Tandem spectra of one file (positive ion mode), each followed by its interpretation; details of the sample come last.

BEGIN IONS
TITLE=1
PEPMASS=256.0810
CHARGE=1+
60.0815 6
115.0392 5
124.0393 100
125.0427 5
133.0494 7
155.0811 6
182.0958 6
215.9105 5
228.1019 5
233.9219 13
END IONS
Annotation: [M]+ of C11H14NO6, probably ribosylnicotinic acid, O=C([O-])c1ccc[n+](C2OC(CO)C(O)C2O)c1. Class: Organooxygen compounds. (p = 0.80). Retention 2.0 min. Energy setting: 30.
Ranked candidates for C11H13NO6 [M]+: 0.80 ribosylnicotinic acid, O=C([O-])c1ccc[n+](C2OC(CO)C(O)C2O)c1; 0.20 none of these
Fragment ions: 60.0815: C3H10N+ (C8H4O6 lost); 115.0392: C5H7O3+ (C6H7NO3 lost); 124.0393: C6H6NO2+ from *[n+]1cccc(C(=O)[O-])c1; 133.0494: C5H9O4+ from *C1OC(CO)C(O)C1O

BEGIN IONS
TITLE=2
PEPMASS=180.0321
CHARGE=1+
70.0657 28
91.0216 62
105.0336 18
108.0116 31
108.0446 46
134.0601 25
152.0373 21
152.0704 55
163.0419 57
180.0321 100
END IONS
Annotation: Best ion formula, uncertain: C5H10NO4S+. The call may need more than this one scan. The spectrum may be mixed. Retention 2.0 min. Energy setting: 30.

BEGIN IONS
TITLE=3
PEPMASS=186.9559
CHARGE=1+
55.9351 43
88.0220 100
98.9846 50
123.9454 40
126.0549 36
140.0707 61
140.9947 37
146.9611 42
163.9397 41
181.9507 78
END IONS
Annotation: Reads as iron adduct ion (FeC4H5NO4+). (p = 0.93) The spectrum may be mixed. Retention 2.0 min. Energy setting: 30.

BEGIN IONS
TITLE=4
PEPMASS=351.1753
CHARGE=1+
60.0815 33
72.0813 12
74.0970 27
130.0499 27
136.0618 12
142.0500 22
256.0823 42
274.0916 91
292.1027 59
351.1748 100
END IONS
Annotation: Best ion formula, uncertain: C14H27N2O8+. (p = 0.58). Retention 2.0 min. Energy setting: 30.
Fragment ions: 60.0815: C3H10N+; 72.0813: C4H10N+; 74.0970: C4H12N+; 130.0499: C5H8NO3+; 142.0500: C6H8NO3+; 256.0823: C11H14NO6+ (C3H13NO2 lost); 274.0916: C11H16NO7+ (C3H11NO lost); 292.1027: C11H18NO8+ (C3H9N lost); 351.1748: C14H27N2O8+ (precursor)

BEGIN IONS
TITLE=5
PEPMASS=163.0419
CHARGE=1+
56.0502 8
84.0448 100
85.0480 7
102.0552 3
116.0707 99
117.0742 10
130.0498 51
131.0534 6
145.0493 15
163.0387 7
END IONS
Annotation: Fragments with one fitting formula: 84.0448 C4H6NO+. The spectrum may be mixed. Retention 2.0 min. Energy setting: 30.

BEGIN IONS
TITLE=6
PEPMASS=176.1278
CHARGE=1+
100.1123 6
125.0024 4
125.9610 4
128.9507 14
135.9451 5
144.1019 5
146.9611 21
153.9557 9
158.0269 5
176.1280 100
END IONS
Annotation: Best ion formula, uncertain: C8H18NO3+. Retention 2.0 min. Energy setting: 30.

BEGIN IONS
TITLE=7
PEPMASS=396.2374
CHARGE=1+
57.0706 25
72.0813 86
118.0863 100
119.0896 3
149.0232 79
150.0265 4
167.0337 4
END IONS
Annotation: Candidate ion formulas, none certain: C21H34NO6+, score 0.90. Assuming C21H34NO6+: assigned ions: 167.0337 C8H7O4+, 149.0232 C8H5O3+, 118.0863 C5H12NO2+, 72.0813 C4H10N+, 57.0706 C4H9+. Retention 2.0 min. Energy setting: 30.

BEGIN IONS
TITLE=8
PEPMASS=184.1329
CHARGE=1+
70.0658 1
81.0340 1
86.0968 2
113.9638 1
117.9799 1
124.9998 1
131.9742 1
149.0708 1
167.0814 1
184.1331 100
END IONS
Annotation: Composition C10H18NO2+; not identified further. Retention 2.0 min. Energy setting: 30.

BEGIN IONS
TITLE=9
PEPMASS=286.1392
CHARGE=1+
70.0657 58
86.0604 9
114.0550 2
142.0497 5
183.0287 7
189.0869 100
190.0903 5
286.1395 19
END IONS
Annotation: [M+H]+ of C12H19N3O5; probably O=C(O)CNC(=O)C1CC(O)CN1C(=O)C1CCCN1 or a near isomer. Class: Carboxylic acids and derivatives. (p = 0.71). Retention 2.0 min. Energy setting: 30.
Ranked candidates for C12H19N3O5 [M+H]+: 0.71 O=C(O)CNC(=O)C1CC(O)CN1C(=O)C1CCCN1; 0.29 none of these
Fragment ions: 70.0657: C4H8N+; 86.0604: C4H8NO+; 142.0497: C6H8NO3+ (C6H12N2O2 lost); 183.0287: C8H7O5+ (C4H13N3 lost); 189.0869: C7H13N2O4+ (C5H7NO lost); 286.1395: C12H20N3O5+ (precursor)

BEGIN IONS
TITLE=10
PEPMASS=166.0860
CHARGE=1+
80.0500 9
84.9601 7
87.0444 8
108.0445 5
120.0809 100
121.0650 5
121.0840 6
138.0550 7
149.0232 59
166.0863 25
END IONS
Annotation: [M+H]+ of C9H11NO2, probably Phenylalanine, NC(Cc1ccccc1)C(=O)O. (p = 0.84). Retention 2.0 min. Energy setting: 30.
Ranked candidates for C9H11NO2 [M+H]+: 0.84 Phenylalanine, NC(Cc1ccccc1)C(=O)O; 0.16 none of these
Fragment ions: 80.0500: C5H6N+ (C4H6O2 lost); 87.0444: C4H7O2+ (C5H5N lost); 108.0445: C6H6NO+ (C3H6O lost); 120.0809: C8H10N+ phenylalanine immonium; 121.0650: C8H9O+ (CH3NO lost); 138.0550: C7H8NO2+ (C2H4 lost); 166.0863: C9H12NO2+ (precursor)

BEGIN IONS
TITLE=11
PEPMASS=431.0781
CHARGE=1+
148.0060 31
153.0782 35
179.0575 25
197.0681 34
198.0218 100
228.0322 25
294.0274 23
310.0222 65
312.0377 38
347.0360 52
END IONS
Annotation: Candidate ion formulas, none certain: C13H23N2O10S2+, score 0.21. Retention 2.0 min. Energy setting: 30.

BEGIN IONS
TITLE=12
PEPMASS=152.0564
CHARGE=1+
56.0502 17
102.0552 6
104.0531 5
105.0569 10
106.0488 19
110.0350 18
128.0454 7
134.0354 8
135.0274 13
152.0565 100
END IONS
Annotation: Composition C5H6N5O+; not identified further. Retention 2.0 min. Energy setting: 30.

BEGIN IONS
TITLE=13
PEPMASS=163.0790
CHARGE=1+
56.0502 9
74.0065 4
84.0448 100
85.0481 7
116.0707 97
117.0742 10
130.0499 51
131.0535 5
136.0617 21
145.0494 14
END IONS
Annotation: [M+H]+ of C6H11NO4, probably Glutamic acid gamma methyl ester, COC(=O)CCC(N)C(=O)O. Class: Carboxylic acids and derivatives. The selected precursor is its M+1 isotope peak. (p = 0.80). Retention 2.0 min. Energy setting: 30.

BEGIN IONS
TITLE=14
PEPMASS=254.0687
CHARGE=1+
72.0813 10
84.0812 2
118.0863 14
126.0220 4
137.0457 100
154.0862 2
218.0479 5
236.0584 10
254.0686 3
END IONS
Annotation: Best ion formula, uncertain: C8H16NO6S+. This scan alone may not settle the call. Retention 2.0 min. Energy setting: 30.

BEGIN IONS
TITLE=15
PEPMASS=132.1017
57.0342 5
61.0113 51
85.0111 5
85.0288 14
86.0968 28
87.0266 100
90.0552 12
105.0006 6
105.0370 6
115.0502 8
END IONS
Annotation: Likely formula C6H13NO2 ([M+H]+, ion C6H14NO2+). Much of the strong signal is not assigned to this ion. Retention 2.1 min. Energy setting: 30.

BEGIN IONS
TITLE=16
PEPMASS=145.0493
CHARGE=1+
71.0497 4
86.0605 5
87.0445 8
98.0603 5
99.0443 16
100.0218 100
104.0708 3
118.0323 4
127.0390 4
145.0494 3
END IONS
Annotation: Composition C6H9O4+; not identified further. Much of the strong signal is not assigned to this ion. Retention 2.1 min. Energy setting: 30.

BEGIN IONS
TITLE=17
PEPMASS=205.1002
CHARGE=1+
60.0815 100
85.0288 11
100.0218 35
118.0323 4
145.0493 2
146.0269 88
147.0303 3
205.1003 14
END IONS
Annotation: Best ion formula, uncertain: C8H17N2O2S+. Class: Carboxylic acids and derivatives. (p = 0.69). Retention 2.1 min. Energy setting: 30.
Ranked candidates for C8H17N2O2S [M]+: 0.17 C[N+](C)(C)CC1NC(C(=O)O)CS1 (in silico); 0.83 none of these
Fragment ions: 60.0815: C3H10N+ (C5H7NO2S lost); 85.0288: C4H5O2+ (C4H12N2S lost); 100.0218: C4H6NS+ (C4H11NO2 lost); 118.0323: C4H8NOS+ (C4H9NO lost); 146.0269: C5H8NO2S+ (C3H9N lost); 205.1003: C8H17N2O2S+ (precursor)

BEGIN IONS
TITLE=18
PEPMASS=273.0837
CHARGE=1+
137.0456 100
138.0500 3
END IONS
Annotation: Best ion formula, uncertain: C10H9N8O2+. (p = 0.81). Retention 2.1 min. Energy setting: 30.
Fragment ions: 137.0456: C5H5N4O+ (C5H4N4O lost)

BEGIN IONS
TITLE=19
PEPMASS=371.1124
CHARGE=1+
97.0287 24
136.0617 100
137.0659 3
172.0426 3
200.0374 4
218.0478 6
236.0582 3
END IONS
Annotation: [M+H]+ of C13H18N6O5S, probably s-adenosyl-l-cysteine, Nc1ncnc2c1ncn2C1OC(CSCC(N)C(=O)O)C(O)C1O. Class: 5'-deoxyribonucleosides. (p = 0.72). Retention 2.1 min. Energy setting: 30.
Ranked candidates for C13H18N6O5S [M+H]+: 0.72 s-adenosyl-l-cysteine, Nc1ncnc2c1ncn2C1OC(CSCC(N)C(=O)O)C(O)C1O; 0.28 none of these
Fragment ions: 97.0287: C5H5O2+; 136.0617: C5H6N5+ protonated adenine; 218.0478: C8H12NO4S+ (C5H7N5O lost)

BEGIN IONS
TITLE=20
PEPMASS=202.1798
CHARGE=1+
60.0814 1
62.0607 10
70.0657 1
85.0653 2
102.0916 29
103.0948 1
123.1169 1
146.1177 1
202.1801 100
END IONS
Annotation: [M+H]+ of C11H23NO2, probably 4-Hydroxy-1-(2-hydroxyethyl)-2,2,6,6-tetramethylpiperidine, CC1(C)CC(O)CC(C)(C)N1CCO. Class: Piperidines. (p = 0.78). Retention 2.1 min. Energy setting: 30.
Ranked candidates for C11H23NO2 [M+H]+: 0.78 4-Hydroxy-1-(2-hydroxyethyl)-2,2,6,6-tetramethylpiperidine, CC1(C)CC(O)CC(C)(C)N1CCO; 0.04 1-(2-hydroxyethyl)-2,2,5,6-tetramethylpiperidin-4-ol, CC1C(O)CC(C)(C)N(CCO)C1C; 0.04 1-(2-hydroxyethyl)-2,2,5,5-tetramethylpiperidin-4-ol, CC1(C)CN(CCO)C(C)(C)CC1O; 0.14 none of these
Fragment ions: 60.0814: C3H10N+ (C8H14O2 lost); 62.0607: C2H8NO+ (C9H16O lost); 85.0653: C5H9O+ (C6H15NO lost); 102.0916: C5H12NO+ (C6H12O lost); 146.1177: C7H16NO2+ (C4H8 lost); 202.1801: C11H24NO2+ (precursor)

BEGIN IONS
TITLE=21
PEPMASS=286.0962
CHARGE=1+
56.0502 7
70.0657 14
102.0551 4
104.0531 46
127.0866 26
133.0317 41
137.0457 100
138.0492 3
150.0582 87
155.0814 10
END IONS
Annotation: Candidate ion formulas, none certain: C10H16N5O3S+, score 0.88. Top candidate: [M+H]+ of C10H15N5O3S. Assuming C10H16N5O3S+: assigned ions: 155.0814 C7H11N2O2+, 150.0582 C5H12NO2S+, 137.0457 C5H5N4O+, 133.0317 C5H9O2S+, 127.0866 C6H11N2O+, 104.0531 C4H10NS+, 102.0551 C4H8NO2+, 70.0657 C4H8N+, 56.0502 C3H6N+. Retention 2.1 min. Energy setting: 30.

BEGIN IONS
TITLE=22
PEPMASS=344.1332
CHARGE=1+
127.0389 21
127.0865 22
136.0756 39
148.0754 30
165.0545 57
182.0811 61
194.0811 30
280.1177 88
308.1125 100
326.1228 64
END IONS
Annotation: [M+H]+ of C15H21NO8; probably N-Fructosyl tyrosine, O=C(O)C(Cc1ccc(O)cc1)NCC1(O)OC(CO)C(O)C1O or a near isomer. Class: Carboxylic acids and derivatives. (p = 0.87). Retention 2.1 min. Energy setting: 30.
Ranked candidates for C15H21NO8 [M+H]+: 0.23 N-Fructosyl tyrosine, O=C(O)C(Cc1ccc(O)cc1)NCC1(O)OC(CO)C(O)C1O; 0.15 N-(1-deoxy-fructopyranos-1-yl)-tyrosine betaine, O=C(O)C(Cc1ccc(O)cc1)NCC1(O)OCC(O)C(O)C1O; 0.03 O=C(O)C(Cc1ccc(O)cc1)NCC(=O)C(O)C(O)C(O)CO; 0.59 none of these
Fragment ions: 127.0389: C6H7O3+; 136.0756: C8H10NO+; 148.0754: C9H10NO+ (C6H12O7 lost); 165.0545: C9H9O3+ (C6H13NO5 lost); 182.0811: C9H12NO3+ (C6H10O5 lost); 194.0811: C10H12NO3+ (C5H10O5 lost); 280.1177: C14H18NO5+ (CH2O2 + H2O lost); 308.1125: C15H18NO6+ (2 H2O lost); 326.1228: C15H20NO7+ (H2O lost)

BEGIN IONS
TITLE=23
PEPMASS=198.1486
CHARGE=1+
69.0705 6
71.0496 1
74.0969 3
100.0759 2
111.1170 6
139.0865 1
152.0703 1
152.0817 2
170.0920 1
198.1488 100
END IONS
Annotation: Best ion formula, uncertain: C11H20NO2+. (p = 0.63). Retention 2.1 min. Energy setting: 30.
Fragment ions: 69.0705: C5H9+ (C6H11NO2 lost); 71.0496: C4H7O+ (C7H13NO lost); 74.0969: C4H12N+ (C7H8O2 lost); 100.0759: C5H10NO+ (C6H10O lost); 111.1170: C8H15+ (C3H5NO2 lost); 198.1488: C11H20NO2+ (precursor)

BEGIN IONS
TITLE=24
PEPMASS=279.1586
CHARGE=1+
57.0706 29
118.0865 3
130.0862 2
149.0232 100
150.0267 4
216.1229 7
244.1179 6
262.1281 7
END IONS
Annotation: Tentatively Dibutyl phthalate, CCCCOC(=O)c1ccccc1C(=O)OCCCC or a related isomer (C16H22O4, [M+H]+). The call may need more than this one scan. (p = 0.55). Retention 2.1 min. Energy setting: 30.
Ranked candidates for C16H22O4 [M+H]+: 0.55 Dibutyl phthalate, CCCCOC(=O)c1ccccc1C(=O)OCCCC; 0.05 Diisobutyl phthalate, CC(C)COC(=O)c1ccccc1C(=O)OCC(C)C; 0.40 none of these
Fragment ions: 57.0706: C4H9+; 149.0232: C8H5O3+ (C8H18O lost)

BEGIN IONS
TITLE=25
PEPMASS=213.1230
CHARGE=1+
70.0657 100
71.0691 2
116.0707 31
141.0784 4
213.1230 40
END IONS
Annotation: Tentatively Pro-Pro, O=C(O)C1CCCN1C(=O)C1CCCN1 or a related isomer (C10H16N2O3, [M+H]+). Class: Carboxylic acids and derivatives. (p = 0.62). Retention 2.1 min. Energy setting: 30.
Ranked candidates for C10H16N2O3 [M+H]+: 0.62 Pro-Pro, O=C(O)C1CCCN1C(=O)C1CCCN1; 0.38 none of these
Fragment ions: 70.0657: C4H8N+ (C6H9NO3 lost); 116.0707: C5H10NO2+ (C5H7NO lost); 213.1230: C10H17N2O3+ (precursor)

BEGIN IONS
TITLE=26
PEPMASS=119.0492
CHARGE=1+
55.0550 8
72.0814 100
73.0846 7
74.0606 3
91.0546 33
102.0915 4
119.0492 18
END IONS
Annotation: Best ion formula, uncertain: C8H7O+. Much of the strong signal is not assigned to this ion. Retention 2.1 min. Energy setting: 30.

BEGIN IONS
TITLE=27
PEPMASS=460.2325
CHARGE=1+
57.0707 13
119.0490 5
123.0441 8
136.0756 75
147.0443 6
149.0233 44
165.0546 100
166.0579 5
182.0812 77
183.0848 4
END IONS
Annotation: Candidate ion formulas, none certain: C25H34NO7+, score 0.87. Assuming C25H34NO7+: peaks explained: 182.0812 C9H12NO3+, 165.0546 C9H9O3+, 149.0233 C8H5O3+, 147.0443 C9H7O2+, 123.0441 C7H7O2+, 119.0490 C8H7O+, 57.0707 C4H9+. Retention 2.1 min. Energy setting: 30.

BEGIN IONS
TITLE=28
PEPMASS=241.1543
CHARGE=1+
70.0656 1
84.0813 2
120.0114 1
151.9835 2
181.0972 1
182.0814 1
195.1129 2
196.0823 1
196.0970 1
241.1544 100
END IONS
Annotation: Best ion formula, uncertain: C12H21N2O3+. (p = 0.56). Retention 2.1 min. Energy setting: 30.
Fragment ions: 70.0656: C4H8N+ (C8H13NO3 lost); 84.0813: C5H10N+ (C7H11NO3 lost); 181.0972: C9H13N2O2+ (C3H8O lost); 182.0814: C9H12NO3+ (C3H9N lost); 195.1129: C10H15N2O2+ (C2H6O lost); 196.0970: C10H14NO3+ (C2H7N lost); 241.1544: C12H21N2O3+ (precursor)

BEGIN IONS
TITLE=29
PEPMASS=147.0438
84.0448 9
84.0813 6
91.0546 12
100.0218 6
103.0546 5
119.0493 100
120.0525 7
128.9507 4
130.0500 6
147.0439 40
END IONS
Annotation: Composition C9H7O2+; not identified further. This scan alone may not settle the call. (p = 0.98). Retention 2.1 min. Energy setting: 30.
Fragment ions: 91.0546: C7H7+ (C2O2 lost); 103.0546: C8H7+ (CO2 lost); 119.0493: C8H7O+ (CO lost); 147.0439: C9H7O2+ (precursor)

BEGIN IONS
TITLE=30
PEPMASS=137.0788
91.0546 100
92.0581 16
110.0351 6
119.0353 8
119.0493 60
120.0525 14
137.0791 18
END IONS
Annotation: Composition C8H10NO+; not identified further. The selected precursor is its M+1 isotope peak. (p = 0.98) The spectrum may be mixed. Retention 2.1 min. Energy setting: 30.

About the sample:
Sample origin: Mus musculus
Acquired on: Thermo Q Exactive Orbitrap
Sample: time: day 21 after surgery; method: positive mode; treatment: unilateral ischemia-reperfusion (UIR); strain: C57BL/6; material: kidney; chromatography: Reversed phase; ACQUITY UPLC® HSS T3 column
Data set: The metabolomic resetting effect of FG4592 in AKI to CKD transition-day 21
